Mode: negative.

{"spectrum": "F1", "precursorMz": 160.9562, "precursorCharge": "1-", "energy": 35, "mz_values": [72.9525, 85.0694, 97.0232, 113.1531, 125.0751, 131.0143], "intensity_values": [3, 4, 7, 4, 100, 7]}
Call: Composition C6H3Cl2O-; not identified further. This scan alone may not settle the call. Some main peaks are unassigned, so the spectrum may be mixed. RT 45.0 min.

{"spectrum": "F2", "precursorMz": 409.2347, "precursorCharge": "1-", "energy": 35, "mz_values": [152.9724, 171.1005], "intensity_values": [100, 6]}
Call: Best ion formula, uncertain: C19H38O7P-. This scan alone may not settle the call. Some main peaks are unassigned, so the spectrum may be mixed. RT 45.0 min.

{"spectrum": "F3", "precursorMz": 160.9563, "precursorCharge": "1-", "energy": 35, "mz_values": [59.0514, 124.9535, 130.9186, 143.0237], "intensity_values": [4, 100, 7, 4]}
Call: Best ion formula, uncertain: C6H3Cl2O-. May be an in-source fragment. Some main peaks are unassigned, so the spectrum may be mixed. RT 45.0 min.

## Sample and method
Listed for the study as a whole: Jatropha curcas, blank sample
MS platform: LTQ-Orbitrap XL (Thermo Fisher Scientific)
This injection: organism: Jatropha curcas; dev stage: stage 2; isolate: KDRI2022_SE15_JC0002; tissue: fruit
Study: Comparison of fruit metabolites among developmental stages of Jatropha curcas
